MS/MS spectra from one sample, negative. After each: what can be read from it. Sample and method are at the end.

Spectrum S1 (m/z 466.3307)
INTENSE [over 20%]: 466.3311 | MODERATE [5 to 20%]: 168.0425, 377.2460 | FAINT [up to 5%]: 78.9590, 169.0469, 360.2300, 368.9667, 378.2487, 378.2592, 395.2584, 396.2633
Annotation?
Tentative composition C23H49NO6P-. Confidence 0.57. Observed at 9.0 min. Collision energy 15.
Fragment ions: 78.9590 O3P-; 168.0425 C4H11NO4P-; 377.2460 C19H38O5P- loss of C4H11NO; 395.2584 C19H40O6P- loss of C4H9N; 466.3311 C23H49NO6P- (precursor)
Chance of each structure for C23H50NO6P [M-H]-: COC(COCCC(C)CCCC(C)CCCC(C)C)COP(=O)(O)OCCN(C)C 0.12; none of these 0.88

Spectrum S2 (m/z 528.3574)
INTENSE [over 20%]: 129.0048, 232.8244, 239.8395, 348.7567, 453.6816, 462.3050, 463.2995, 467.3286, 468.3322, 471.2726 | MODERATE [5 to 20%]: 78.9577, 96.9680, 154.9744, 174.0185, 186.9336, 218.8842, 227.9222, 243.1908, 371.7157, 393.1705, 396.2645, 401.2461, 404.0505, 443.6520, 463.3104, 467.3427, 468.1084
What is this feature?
Tentative composition C25H53NO8P-. The selected precursor is its M+2 isotope peak. Observed at 9.0 min. Collision energy 15.

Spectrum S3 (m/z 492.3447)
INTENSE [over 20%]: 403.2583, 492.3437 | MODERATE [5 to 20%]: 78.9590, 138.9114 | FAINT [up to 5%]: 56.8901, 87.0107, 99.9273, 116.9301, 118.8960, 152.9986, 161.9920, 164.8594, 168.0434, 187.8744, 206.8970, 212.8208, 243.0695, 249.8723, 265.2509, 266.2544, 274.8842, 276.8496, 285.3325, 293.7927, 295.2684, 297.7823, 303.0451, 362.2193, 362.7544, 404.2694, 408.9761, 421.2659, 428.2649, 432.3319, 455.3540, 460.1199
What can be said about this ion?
Tentative composition C25H51NO6P-. Observed at 9.1 min. Collision energy 15.

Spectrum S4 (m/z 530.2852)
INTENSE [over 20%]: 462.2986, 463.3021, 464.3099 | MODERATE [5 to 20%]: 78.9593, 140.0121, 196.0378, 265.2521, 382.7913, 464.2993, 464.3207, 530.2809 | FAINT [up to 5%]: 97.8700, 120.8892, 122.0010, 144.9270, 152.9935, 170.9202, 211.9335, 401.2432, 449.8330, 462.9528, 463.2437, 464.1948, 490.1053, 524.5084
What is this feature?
Tentatively the lipid LPE O-18:2 (C23H46NO6P, [M-H+HCOONa]-). Another ion of the same compound would help confirm this. Confidence 0.65. Observed at 9.1 min. Collision energy 15.
Fragment ions: 78.9593 O3P-; 152.9935 CH7NaO5P-; 401.2432 C19H39NaO5P-; 530.2809 C24H46NNaO8P- (precursor)

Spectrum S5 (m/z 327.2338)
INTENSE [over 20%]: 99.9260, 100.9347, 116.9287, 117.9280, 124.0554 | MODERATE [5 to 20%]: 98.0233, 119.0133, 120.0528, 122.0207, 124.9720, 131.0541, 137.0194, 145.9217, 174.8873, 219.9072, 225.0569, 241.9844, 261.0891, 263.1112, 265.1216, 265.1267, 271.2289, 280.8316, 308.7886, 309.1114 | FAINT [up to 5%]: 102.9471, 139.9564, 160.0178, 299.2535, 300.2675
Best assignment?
Tentative composition C22H31O2-. The call may need more than this one scan. Much of the strong signal is not assigned to this ion. Observed at 9.6 min. Collision energy 15.

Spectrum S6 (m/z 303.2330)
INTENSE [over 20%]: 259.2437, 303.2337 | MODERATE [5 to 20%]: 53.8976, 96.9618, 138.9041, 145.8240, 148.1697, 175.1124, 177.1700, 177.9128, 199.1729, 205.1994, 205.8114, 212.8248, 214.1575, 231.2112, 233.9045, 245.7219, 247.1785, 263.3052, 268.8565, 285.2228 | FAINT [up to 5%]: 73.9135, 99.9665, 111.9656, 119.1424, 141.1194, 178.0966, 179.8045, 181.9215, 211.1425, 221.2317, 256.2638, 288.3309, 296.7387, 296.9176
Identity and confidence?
Composition C20H31O2-; not identified further. Observed at 9.6 min. Collision energy 15.

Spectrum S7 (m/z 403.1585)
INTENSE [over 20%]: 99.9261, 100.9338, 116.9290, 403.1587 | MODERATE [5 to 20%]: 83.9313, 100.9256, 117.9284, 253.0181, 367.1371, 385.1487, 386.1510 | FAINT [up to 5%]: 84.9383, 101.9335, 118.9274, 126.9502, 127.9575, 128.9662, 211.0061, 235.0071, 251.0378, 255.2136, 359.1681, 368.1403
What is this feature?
Probably not a sample metabolite as such: iron adduct ion, FeC18H34NO3Cl-. Confidence 0.53. Observed at 9.6 min. Collision energy 15.

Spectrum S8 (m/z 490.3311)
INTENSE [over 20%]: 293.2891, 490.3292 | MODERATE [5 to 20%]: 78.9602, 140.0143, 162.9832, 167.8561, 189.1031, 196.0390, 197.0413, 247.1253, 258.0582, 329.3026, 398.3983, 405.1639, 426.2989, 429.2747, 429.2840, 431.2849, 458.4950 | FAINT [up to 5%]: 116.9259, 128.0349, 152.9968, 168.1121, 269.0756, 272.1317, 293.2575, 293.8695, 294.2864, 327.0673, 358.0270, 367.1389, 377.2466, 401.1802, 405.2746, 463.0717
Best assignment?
Tentative composition C25H49NO6P-. Observed at 9.7 min. Collision energy 15.

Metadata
MS platform: Waters SYNAPT G2-S
